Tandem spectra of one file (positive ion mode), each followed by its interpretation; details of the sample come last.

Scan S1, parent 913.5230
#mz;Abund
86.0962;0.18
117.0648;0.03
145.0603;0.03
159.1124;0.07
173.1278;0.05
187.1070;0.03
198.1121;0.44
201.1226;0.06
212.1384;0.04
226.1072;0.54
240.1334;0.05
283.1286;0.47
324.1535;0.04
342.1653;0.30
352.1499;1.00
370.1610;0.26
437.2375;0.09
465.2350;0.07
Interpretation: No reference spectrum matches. Formula: undetermined. Small ions: 173.1278 C8H17N2O2+, 159.1124 C7H15N2O2+, 86.0962 C5H12N+. Often a marker: 86.0962 (leucine or isoleucine immonium); isomers are possible. RT = 13.0 min

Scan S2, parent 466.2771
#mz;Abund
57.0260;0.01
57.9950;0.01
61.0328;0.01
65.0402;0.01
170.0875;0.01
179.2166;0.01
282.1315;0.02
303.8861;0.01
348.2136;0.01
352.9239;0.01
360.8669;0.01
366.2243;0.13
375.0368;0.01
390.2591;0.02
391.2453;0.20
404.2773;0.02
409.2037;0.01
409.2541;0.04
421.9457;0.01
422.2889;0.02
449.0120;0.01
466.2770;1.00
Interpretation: Ion formula probably C23H41NNaO7+. (p = 0.66). RT = 14.4 min.
Peak assignments: 348.2136 = C18H31NNaO4+; 366.2243 = C18H33NNaO5+; 390.2591 = C21H37NNaO4+ (loss of C2H4O3); 391.2453 = C21H36NaO5+ (loss of C2H5NO2); 409.2541 = C21H38NaO6+ (loss of C2H3NO); 466.2770 = C23H41NNaO7+ precursor

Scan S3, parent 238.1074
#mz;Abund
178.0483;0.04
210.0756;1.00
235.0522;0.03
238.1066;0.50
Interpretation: Ion formula probably C12H16NO4+. (p = 0.51). RT = 12.0 min.
Peak assignments: 178.0483 = C9H8NO3+ (loss of C3H8O); 210.0756 = C10H12NO4+ (loss of C2H4); 238.1066 = C12H16NO4+ precursor

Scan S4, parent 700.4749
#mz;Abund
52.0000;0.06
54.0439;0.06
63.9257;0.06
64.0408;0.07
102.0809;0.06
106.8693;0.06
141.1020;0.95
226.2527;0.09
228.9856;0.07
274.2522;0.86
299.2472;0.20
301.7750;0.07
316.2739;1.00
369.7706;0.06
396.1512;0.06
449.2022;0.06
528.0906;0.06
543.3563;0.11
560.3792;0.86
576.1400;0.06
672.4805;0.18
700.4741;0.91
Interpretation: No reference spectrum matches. Formula: undetermined. Precursor loses CO to 672.4805. Small ions: 141.1020 C7H13N2O+. RT = 11.2 min

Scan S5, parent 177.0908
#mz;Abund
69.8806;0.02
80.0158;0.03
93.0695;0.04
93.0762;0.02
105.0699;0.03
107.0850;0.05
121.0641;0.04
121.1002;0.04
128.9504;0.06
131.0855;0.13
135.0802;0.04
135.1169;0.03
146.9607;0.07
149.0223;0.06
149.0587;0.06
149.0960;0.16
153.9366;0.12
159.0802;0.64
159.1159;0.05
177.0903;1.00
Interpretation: C11H13O2+; most likely C11H12O2 as [M+H]+. No structure assigned. (p = 0.82). RT = 12.0 min.
Peak assignments: 93.0695 = C7H9+ (loss of C4H4O2); 105.0699 = C8H9+ (loss of C3H4O2); 107.0850 = C8H11+ (loss of C3H2O2); 121.0641 = C8H9O+ (loss of C3H4O); 121.1002 = C9H13+ (loss of C2O2); 131.0855 = C10H11+ (loss of CH2O2); 135.0802 = C9H11O+ (loss of C2H2O); 149.0587 = C9H9O2+ (loss of C2H4); 149.0960 = C10H13O+ (loss of CO); 159.0802 = C11H11O+ (loss of H2O); 177.0903 = C11H13O2+ precursor

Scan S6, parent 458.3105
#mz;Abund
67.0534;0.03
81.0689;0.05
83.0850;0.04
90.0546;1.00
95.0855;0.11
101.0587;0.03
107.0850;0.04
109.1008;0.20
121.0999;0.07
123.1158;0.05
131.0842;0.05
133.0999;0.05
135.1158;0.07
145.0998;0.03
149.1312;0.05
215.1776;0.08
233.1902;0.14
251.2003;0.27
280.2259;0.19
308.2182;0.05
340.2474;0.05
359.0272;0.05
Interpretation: C24H44NO7+; most likely C24H43NO7 as [M+H]+. No structure assigned. (p = 0.80). RT = 13.9 min.
Peak assignments: 81.0689 = C6H9+; 90.0546 = C3H8NO2+; 95.0855 = C7H11+; 107.0850 = C8H11+; 109.1008 = C8H13+; 121.0999 = C9H13+; 123.1158 = C9H15+; 131.0842 = C10H11+; 133.0999 = C10H13+; 135.1158 = C10H15+; 149.1312 = C11H17+; 251.2003 = C16H27O2+; 280.2259 = C17H30NO2+; 340.2474 = C19H34NO4+

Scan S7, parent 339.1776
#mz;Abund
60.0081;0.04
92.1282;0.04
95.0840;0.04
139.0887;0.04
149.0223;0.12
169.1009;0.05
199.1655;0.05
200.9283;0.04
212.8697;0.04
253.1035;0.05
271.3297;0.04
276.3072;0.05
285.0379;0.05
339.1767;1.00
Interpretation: Ion formula probably C16H28NaO6+. RT = 14.0 min

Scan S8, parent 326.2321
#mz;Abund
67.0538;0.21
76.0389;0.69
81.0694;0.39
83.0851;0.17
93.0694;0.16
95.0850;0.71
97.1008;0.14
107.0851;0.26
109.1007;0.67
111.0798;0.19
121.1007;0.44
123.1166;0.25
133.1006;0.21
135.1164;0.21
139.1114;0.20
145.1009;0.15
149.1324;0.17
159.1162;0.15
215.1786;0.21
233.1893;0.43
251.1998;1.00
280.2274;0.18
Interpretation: Tentatively the lipid FA 16:2;O amide of glycine (C18H31NO4, [M+H]+). (p = 0.70). RT = 12.5 min.
Peak assignments: 67.0538 = C5H7+; 76.0389 = C2H6NO2+; 81.0694 = C6H9+; 83.0851 = C6H11+; 93.0694 = C7H9+; 95.0850 = C7H11+; 97.1008 = C7H13+; 107.0851 = C8H11+; 109.1007 = C8H13+; 111.0798 = C7H11O+; 121.1007 = C9H13+; 123.1166 = C9H15+; 133.1006 = C10H13+; 135.1164 = C10H15+; 139.1114 = C9H15O+; 145.1009 = C11H13+; 149.1324 = C11H17+; 159.1162 = C12H15+; 215.1786 = C16H23+; 233.1893 = C16H25O+ (loss of C2H7NO3); 251.1998 = C16H27O2+ (loss of C2H5NO2)

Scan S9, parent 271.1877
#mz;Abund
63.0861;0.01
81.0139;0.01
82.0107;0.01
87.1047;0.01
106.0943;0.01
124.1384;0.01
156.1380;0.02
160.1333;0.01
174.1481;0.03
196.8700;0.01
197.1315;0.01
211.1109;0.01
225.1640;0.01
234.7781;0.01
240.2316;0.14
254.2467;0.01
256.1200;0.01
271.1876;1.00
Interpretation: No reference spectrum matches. Formula: undetermined. RT = 12.7 min

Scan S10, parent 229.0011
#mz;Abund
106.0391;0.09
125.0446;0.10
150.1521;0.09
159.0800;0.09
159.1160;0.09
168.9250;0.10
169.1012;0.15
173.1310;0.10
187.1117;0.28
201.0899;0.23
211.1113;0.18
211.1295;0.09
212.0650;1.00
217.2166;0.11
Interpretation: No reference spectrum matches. Formula: undetermined. RT = 12.9 min

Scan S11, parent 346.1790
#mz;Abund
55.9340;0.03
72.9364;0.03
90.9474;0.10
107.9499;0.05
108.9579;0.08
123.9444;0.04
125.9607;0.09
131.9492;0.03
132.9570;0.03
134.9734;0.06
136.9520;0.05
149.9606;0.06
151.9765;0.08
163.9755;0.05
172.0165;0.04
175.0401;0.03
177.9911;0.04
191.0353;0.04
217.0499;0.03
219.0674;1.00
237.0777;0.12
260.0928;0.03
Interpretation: Likely iron adduct ion: FeC16H34O4+. (p = 0.82). RT = 10.8 min

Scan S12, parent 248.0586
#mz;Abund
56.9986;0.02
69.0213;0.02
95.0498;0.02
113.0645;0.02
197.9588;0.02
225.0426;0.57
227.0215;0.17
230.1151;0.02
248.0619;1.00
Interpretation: Likely siloxane background ion. (p = 0.95). RT = 12.9 min

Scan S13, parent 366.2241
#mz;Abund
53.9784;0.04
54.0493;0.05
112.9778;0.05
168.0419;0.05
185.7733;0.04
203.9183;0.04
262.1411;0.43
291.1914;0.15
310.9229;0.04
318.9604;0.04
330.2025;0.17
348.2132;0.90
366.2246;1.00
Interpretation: Ion formula probably C18H33NNaO5+. (p = 0.70). RT = 10.5 min.
Peak assignments: 262.1411 = C13H21NNaO3+; 291.1914 = C16H28NaO3+ (loss of C2H5NO2); 348.2132 = C18H31NNaO4+ (loss of H2O); 366.2246 = C18H33NNaO5+ precursor

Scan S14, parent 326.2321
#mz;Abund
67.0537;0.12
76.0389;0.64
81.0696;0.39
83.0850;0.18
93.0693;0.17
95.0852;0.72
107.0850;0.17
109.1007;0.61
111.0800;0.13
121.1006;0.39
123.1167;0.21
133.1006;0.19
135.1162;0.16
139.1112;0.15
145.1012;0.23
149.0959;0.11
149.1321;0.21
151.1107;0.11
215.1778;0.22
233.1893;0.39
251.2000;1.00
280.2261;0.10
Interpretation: Tentatively the lipid FA 16:2;O amide of glycine (C18H31NO4, [M+H]+). (p = 0.70). RT = 13.5 min.
Peak assignments: 67.0537 = C5H7+; 76.0389 = C2H6NO2+; 81.0696 = C6H9+; 83.0850 = C6H11+; 93.0693 = C7H9+; 95.0852 = C7H11+; 107.0850 = C8H11+; 109.1007 = C8H13+; 111.0800 = C7H11O+; 121.1006 = C9H13+; 123.1167 = C9H15+; 133.1006 = C10H13+; 135.1162 = C10H15+; 139.1112 = C9H15O+; 145.1012 = C11H13+; 149.0959 = C10H13O+; 149.1321 = C11H17+; 151.1107 = C10H15O+; 215.1778 = C16H23+; 233.1893 = C16H25O+ (loss of C2H7NO3); 251.2000 = C16H27O2+ (loss of C2H5NO2); 280.2261 = C17H30NO2+ (loss of CH2O2)

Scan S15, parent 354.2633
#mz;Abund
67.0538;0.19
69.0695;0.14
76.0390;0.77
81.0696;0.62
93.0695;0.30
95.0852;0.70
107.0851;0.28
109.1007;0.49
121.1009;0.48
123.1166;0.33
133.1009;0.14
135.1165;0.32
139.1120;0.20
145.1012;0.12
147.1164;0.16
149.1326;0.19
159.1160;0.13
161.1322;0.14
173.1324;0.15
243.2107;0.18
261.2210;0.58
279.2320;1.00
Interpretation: Composition C20H36NO4+; not identified further. Class: Carboxylic acids and derivatives. (p = 1.00). RT = 11.1 min.
Peak assignments: 67.0538 = C5H7+; 69.0695 = C5H9+; 76.0390 = C2H6NO2+; 81.0696 = C6H9+; 93.0695 = C7H9+; 95.0852 = C7H11+; 107.0851 = C8H11+; 109.1007 = C8H13+; 121.1009 = C9H13+; 123.1166 = C9H15+; 133.1009 = C10H13+; 135.1165 = C10H15+; 139.1120 = C9H15O+; 145.1012 = C11H13+; 147.1164 = C11H15+; 149.1326 = C11H17+; 159.1160 = C12H15+; 161.1322 = C12H17+; 173.1324 = C13H17+; 243.2107 = C18H27+; 261.2210 = C18H29O+ (loss of C2H7NO3)

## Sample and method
Source given for the study: environmental samples
Instrument: Q Exactive
Study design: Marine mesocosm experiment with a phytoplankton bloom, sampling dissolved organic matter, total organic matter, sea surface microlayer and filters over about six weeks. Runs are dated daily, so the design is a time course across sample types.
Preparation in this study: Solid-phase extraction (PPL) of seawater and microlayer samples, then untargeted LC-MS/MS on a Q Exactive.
Extract: solid-phase extraction (PPL)
Material: sea surface microlayer
Setting: seaspray mesocosm
Title: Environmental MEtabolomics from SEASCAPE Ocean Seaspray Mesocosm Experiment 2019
